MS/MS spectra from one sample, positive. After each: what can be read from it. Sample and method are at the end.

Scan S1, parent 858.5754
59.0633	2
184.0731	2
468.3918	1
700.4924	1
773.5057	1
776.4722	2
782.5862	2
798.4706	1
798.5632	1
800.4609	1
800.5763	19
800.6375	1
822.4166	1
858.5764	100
Tentative composition C50H76N5O7+. This ion alone may not settle the call. Estimated probability 0.53. Retention time: 308 s.

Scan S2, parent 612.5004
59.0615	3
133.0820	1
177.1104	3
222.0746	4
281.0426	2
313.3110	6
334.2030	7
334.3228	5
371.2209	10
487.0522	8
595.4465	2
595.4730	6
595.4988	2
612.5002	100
Losses from the precursor: NH3 to 595.4730. Small ions: 59.0615 C2H7N2+. Retention time: 205 s.

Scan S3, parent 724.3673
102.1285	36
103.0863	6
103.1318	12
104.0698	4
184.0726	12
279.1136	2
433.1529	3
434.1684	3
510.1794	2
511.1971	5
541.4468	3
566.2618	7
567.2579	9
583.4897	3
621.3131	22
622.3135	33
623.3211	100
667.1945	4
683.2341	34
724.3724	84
Small ions: 103.0863 C4H11N2O+, 102.1285 C6H16N+. Retention time: 285 s.

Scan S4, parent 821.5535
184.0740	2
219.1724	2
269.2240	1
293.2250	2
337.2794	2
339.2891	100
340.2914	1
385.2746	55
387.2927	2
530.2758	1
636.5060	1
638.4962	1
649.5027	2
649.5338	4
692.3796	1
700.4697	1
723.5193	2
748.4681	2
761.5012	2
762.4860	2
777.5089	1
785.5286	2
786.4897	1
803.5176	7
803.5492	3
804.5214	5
Assigned ions: 385.2746 C25H37O3+, 339.2891 C21H39O3+. Tentative composition C43H82O12P+. Estimated probability 0.56. Retention time: 311 s.

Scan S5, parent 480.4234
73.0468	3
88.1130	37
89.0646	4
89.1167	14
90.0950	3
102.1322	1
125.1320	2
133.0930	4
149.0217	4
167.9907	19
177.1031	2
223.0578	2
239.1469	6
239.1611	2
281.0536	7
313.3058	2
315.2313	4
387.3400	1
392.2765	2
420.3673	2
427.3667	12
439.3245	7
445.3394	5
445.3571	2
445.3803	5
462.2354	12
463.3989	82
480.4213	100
Formula candidates: C30H58NOS+ 0.13. Small ions: 88.1130 C5H14N+. Retention time: 217 s.

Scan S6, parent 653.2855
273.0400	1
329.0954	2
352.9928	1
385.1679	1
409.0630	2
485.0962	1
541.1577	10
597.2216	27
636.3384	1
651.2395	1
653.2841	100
Formula candidates: C29H49O14S+ 0.23. Losses from the precursor: C4H8 to 597.2216. Retention time: 223 s.

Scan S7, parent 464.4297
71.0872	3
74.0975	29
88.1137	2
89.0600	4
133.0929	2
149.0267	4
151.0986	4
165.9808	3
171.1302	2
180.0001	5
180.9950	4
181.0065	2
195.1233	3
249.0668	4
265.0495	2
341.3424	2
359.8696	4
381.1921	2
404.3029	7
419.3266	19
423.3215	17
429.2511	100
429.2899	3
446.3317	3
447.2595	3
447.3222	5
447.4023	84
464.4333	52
Tentative composition C26H58NO5+. A better scan would help confirm this. Retention time: 277 s.

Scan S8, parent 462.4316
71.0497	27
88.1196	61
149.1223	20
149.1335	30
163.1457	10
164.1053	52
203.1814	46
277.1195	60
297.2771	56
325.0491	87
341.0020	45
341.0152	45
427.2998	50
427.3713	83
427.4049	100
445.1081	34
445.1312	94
Tentative composition C30H56NO2+. A better scan would help confirm this. Retention time: 315 s.

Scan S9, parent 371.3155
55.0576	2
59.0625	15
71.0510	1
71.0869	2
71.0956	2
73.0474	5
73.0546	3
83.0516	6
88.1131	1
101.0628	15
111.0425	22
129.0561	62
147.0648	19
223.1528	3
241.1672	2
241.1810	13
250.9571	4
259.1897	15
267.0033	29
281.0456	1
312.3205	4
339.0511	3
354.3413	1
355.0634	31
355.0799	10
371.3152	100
Ion formula C22H43O4+; adduct and structure open. A better scan would help confirm this. Retention time: 234 s.

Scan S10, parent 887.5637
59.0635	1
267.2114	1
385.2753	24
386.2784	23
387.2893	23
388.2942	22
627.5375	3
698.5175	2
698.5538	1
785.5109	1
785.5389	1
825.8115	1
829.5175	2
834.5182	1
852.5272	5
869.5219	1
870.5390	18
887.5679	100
Tentative composition C50H81NO10P+. Retention time: 296 s.

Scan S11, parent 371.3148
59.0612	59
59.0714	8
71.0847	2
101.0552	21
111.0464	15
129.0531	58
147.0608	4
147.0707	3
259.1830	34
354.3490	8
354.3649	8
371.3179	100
Ion formula C22H43O4+; adduct and structure open. A better scan would help confirm this. Retention time: 304 s.

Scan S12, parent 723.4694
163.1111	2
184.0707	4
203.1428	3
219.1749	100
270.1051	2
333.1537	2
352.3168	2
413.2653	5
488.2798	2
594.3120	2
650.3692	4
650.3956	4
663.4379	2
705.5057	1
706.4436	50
Formula candidates: C41H63N4O7+ 0.32; C37H69N2NaO8P+ 0.13. Losses from the precursor: NH3 to 706.4436. Retention time: 241 s.

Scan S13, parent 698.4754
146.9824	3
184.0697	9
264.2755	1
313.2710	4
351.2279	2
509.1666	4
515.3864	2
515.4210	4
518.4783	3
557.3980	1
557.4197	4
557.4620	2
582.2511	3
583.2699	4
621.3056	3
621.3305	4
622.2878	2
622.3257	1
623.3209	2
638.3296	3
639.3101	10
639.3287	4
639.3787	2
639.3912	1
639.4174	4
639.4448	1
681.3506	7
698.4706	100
Main product ions: 518.4783 C30H64NO5+, 351.2279 C17H36O5P+. Tentative composition C38H69NO8P+. Retention time: 282 s.

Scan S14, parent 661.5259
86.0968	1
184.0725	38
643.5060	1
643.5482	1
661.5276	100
Likely formula C36H73N2O6P ([M+H]+, ion C36H74N2O6P+). A better scan would help confirm this. Estimated probability 0.74. Retention time: 284 s.

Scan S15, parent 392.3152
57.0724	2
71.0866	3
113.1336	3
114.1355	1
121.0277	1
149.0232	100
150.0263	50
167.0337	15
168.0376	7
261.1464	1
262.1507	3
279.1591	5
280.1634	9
Tentative composition C24H42NO3+. This spectrum alone may not be enough to confirm it. Estimated probability 0.70. Retention time: 222 s.

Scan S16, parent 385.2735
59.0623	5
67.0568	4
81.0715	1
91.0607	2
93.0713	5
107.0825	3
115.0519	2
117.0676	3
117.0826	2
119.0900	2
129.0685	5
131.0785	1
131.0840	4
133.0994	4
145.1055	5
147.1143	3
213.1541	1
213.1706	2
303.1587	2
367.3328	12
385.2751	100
Tentative composition C25H37O3+. This spectrum alone may not be enough to confirm it. Retention time: 311 s.

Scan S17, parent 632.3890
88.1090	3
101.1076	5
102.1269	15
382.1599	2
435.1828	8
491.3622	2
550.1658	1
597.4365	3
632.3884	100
Small ions: 102.1269 C6H16N+, 101.1076 C5H13N2+. Retention time: 182 s.

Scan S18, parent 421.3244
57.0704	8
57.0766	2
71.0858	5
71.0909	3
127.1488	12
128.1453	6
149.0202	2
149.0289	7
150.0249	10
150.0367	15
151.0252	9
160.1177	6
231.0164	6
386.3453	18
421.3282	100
Small ions: 127.1488 C9H19+, 71.0858 C5H11+, 57.0704 C4H9+. Retention time: 281 s.

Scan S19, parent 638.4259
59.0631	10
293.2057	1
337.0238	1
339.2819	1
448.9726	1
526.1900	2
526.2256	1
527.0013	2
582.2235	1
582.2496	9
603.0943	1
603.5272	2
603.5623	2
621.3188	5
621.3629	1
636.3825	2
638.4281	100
Tentative composition C35H60NO9+. This spectrum alone may not be enough to confirm it. Retention time: 195 s.

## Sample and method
Method: positive mode QTOF
Run type: pooled QC
Dataset: Metabolomics Workbench ST000680 - GNPS - Functional genomics study on Non Alcoholic fatty liver disease (NAFLD) - part III
